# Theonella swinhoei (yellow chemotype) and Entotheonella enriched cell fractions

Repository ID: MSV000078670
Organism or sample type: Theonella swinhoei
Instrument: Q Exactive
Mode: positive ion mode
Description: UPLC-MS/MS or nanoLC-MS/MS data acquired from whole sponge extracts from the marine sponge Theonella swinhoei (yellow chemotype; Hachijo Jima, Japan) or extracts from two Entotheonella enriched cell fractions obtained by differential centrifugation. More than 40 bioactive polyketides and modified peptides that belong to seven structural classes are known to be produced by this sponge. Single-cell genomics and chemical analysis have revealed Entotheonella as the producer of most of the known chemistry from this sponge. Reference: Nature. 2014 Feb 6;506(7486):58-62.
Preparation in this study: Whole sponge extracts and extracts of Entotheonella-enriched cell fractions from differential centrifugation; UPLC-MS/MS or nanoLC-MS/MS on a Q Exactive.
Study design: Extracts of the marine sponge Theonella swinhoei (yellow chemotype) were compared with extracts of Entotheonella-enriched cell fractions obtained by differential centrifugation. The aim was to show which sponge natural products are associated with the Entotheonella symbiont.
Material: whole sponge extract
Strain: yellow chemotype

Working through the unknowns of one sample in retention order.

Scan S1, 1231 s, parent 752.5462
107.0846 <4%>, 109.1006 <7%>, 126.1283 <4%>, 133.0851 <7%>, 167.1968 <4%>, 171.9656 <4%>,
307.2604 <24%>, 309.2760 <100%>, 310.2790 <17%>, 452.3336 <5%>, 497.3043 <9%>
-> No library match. No confident formula. Small ions: 133.0851 C6H13O3+, 109.1006 C8H13+.

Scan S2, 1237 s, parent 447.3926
57.0703 <98%> = C4H9+, 58.0735 <3%>, 69.0701 <3%>, 71.0857 <100%> = C5H11+, 72.0890 <6%>, 82.9892 <81%> = H4O3P+,
85.1011 <62%> = C6H13+, 86.1043 <3%>, 99.1165 <3%>, 149.0224 <3%>
-> C26H56O3P+; most likely C26H55O3P as [M+H]+. No structure assigned. (p = 0.88).
Structure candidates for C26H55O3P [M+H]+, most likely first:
- ditridecyl hydrogen phosphite, CCCCCCCCCCCCCOP(O)OCCCCCCCCCCCCC, p=0.30
- bis(11-methyldodecyl) hydrogen phosphite, CC(C)CCCCCCCCCCOP(O)OCCCCCCCCCCC(C)C, p=0.07
- octyl bis(3,5,5-trimethylhexyl) phosphite, CCCCCCCCOP(OCCC(C)CC(C)(C)C)OCCC(C)CC(C)(C)C, p=0.04
- decyl dioctyl phosphite, CCCCCCCCCCOP(OCCCCCCCC)OCCCCCCCC, p=0.04
- CC(C)CCCCCCCOP(OCCCCCC(C)C)OCCCCCC(C)C (in silico), p=0.03
- none of these, p=0.52

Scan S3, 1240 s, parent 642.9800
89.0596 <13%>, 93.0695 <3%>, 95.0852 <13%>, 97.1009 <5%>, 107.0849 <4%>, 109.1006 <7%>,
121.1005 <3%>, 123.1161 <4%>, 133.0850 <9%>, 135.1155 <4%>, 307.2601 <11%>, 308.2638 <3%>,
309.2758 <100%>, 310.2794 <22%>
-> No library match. No confident formula. Small ions: 133.0850 C6H13O3+, 109.1006 C8H13+, 95.0852 C7H11+, 89.0596 C4H9O2+.

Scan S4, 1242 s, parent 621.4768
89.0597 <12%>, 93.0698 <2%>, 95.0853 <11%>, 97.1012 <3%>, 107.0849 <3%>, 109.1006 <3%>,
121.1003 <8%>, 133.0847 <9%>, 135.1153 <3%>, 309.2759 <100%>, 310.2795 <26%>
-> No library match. No confident formula. Small ions: 121.1003 C9H13+, 95.0853 C7H11+, 89.0597 C4H9O2+.

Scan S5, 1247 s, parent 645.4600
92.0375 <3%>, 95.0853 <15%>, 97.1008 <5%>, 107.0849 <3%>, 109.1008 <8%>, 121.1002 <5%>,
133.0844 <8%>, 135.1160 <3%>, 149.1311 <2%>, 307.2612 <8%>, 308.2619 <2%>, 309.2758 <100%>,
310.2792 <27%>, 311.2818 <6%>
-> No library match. No confident formula. Small ions: 121.1002 C9H13+, 109.1008 C8H13+, 97.1008 C7H13+, 95.0853 C7H11+.

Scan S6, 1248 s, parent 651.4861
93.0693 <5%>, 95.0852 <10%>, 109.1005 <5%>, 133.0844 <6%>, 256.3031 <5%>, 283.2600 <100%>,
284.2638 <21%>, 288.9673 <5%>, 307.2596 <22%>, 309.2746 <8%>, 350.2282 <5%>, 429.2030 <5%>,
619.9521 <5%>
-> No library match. No confident formula. Small ions: 109.1005 C8H13+, 95.0852 C7H11+.

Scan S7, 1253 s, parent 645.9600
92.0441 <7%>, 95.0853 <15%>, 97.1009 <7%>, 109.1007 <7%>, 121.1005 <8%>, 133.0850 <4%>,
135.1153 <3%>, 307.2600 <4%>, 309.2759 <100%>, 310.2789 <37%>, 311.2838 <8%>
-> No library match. No confident formula. Small ions: 121.1005 C9H13+, 109.1007 C8H13+, 97.1009 C7H13+, 95.0853 C7H11+.

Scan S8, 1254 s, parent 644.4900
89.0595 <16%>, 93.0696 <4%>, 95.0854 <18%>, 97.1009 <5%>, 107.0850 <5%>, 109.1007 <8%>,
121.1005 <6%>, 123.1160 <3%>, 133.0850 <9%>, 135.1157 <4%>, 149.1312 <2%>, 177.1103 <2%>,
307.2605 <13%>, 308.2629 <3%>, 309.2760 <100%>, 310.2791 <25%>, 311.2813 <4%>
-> Tentative composition C32H70NO11+. The call may need more than this one scan.

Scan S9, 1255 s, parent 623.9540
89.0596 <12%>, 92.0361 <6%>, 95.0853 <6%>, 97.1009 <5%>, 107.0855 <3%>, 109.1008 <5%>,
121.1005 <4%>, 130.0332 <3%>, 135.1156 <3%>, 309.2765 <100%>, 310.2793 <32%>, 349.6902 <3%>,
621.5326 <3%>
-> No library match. No confident formula. Small ions: 109.1008 C8H13+, 97.1009 C7H13+, 95.0853 C7H11+, 89.0596 C4H9O2+.

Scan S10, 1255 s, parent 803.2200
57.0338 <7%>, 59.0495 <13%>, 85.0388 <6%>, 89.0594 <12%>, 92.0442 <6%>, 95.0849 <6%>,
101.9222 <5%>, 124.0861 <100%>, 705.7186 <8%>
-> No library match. No confident formula. Small ions: 124.0861 C6H10N3+, 95.0849 C7H11+, 89.0594 C4H9O2+, 85.0388 C3H5N2O+, 59.0495 C3H7O+, 57.0338 C3H5O+.

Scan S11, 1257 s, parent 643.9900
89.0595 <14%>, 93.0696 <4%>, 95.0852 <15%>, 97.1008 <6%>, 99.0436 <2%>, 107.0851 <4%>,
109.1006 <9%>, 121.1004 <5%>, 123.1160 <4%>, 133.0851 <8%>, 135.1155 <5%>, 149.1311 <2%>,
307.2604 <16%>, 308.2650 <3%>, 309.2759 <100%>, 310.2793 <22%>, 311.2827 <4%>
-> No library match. No confident formula. Small ions: 133.0851 C6H13O3+, 121.1004 C9H13+, 109.1006 C8H13+, 97.1008 C7H13+, 95.0852 C7H11+, 89.0595 C4H9O2+.

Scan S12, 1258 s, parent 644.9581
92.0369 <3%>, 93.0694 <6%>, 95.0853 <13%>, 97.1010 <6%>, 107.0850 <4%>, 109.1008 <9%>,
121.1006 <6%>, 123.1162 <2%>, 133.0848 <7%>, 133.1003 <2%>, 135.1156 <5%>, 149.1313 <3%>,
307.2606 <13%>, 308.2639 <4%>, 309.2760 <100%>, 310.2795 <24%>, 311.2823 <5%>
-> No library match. No confident formula. Small ions: 121.1006 C9H13+, 109.1008 C8H13+, 97.1010 C7H13+, 95.0853 C7H11+, 93.0694 C7H9+.

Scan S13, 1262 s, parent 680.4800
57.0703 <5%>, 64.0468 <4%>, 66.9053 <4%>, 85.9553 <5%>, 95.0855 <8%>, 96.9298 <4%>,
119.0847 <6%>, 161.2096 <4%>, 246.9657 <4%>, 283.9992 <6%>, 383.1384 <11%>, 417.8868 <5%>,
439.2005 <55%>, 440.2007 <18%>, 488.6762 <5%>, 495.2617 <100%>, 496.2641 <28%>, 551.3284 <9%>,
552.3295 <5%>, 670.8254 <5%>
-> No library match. No confident formula. Small ions: 119.0847 C9H11+, 95.0855 C7H11+.

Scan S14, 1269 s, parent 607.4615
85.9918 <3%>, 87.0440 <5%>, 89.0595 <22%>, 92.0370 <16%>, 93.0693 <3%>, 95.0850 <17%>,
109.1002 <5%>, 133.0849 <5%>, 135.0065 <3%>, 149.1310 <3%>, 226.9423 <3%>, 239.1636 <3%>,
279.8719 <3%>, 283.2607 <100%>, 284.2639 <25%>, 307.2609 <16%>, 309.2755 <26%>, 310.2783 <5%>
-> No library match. No confident formula. Small ions: 95.0850 C7H11+, 89.0595 C4H9O2+. Often a marker: 89.0595 (polyethylene glycol unit); isomers are possible.

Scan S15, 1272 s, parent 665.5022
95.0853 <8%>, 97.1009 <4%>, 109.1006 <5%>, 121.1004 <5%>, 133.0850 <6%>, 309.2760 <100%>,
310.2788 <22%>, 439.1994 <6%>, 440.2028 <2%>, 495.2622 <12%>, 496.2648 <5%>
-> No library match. No confident formula. Small ions: 133.0850 C6H13O3+, 121.1004 C9H13+, 95.0853 C7H11+.

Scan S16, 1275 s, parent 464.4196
53.0025 <2%>, 57.0703 <96%> = C4H9+, 58.0737 <4%>, 69.0701 <3%>, 71.0857 <100%> = C5H11+, 72.0889 <4%>,
78.9674 <2%>, 82.9892 <79%> = H4O3P+, 85.1011 <74%> = C6H13+, 86.1046 <4%>, 96.9317 <2%>, 97.1009 <3%>,
99.1164 <4%> = C7H15+, 113.1322 <2%>, 138.0163 <2%>, 226.1530 <2%>, 333.6853 <3%>, 417.2435 <3%>,
417.9532 <3%>, 431.9986 <3%>
-> Tentative composition C26H59NO3P+. Another ion of the same compound would help confirm this. (p = 0.88)

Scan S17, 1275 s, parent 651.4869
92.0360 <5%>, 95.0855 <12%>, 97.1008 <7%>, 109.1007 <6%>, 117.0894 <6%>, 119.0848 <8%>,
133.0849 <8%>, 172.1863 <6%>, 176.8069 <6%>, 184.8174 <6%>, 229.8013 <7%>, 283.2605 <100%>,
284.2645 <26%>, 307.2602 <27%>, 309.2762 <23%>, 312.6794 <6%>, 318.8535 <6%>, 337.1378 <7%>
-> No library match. No confident formula. Small ions: 133.0849 C6H13O3+, 119.0848 C9H11+, 109.1007 C8H13+, 97.1008 C7H13+, 95.0855 C7H11+.

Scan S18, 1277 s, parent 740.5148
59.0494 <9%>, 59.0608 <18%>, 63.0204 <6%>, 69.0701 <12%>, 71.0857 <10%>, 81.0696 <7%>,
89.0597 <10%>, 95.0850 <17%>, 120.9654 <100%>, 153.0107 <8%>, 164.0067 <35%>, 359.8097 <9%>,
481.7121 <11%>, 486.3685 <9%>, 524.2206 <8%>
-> The ion is C39H76NNaO8P+. Some main peaks are unassigned, so the spectrum may be mixed.

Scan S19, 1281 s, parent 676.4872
55.9375 <4%>, 57.0702 <32%> = C4H9+, 67.0543 <9%> = C5H7+, 69.0700 <23%> = C5H9+, 71.0856 <22%> = C5H11+, 81.0700 <35%> = C6H9+,
83.0854 <22%> = C6H11+, 85.1011 <9%> = C6H13+, 89.0596 <6%>, 95.0854 <33%> = C7H11+, 97.1010 <6%> = C7H13+, 109.1004 <6%> = C8H13+,
123.1162 <10%> = C9H15+, 126.8462 <5%>, 158.9449 <5%>, 206.9403 <5%>, 234.1962 <5%>, 342.7657 <5%>,
356.4212 <6%>, 374.7678 <7%>, 383.1392 <9%>, 430.9155 <5%>, 439.1982 <56%>, 456.9605 <5%>,
495.2624 <100%>, 551.3270 <7%>, 647.7711 <6%>
-> Tentative composition C36H71NO8P+. The call may need more than this one scan. (p = 0.65).
Structure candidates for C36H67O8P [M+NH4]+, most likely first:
- CCCCCCC=CCCCCCCCC(=O)OCC(COP(=O)(O)OC)OC(=O)CCCCCCCC=CCCCCCC, p=0.31
- CCCCC=CCCCCCCCC(=O)OCC(COP(=O)(O)OC)OC(=O)CCCCCCCC=CCCCCCCCC, p=0.04
- none of these, p=0.65
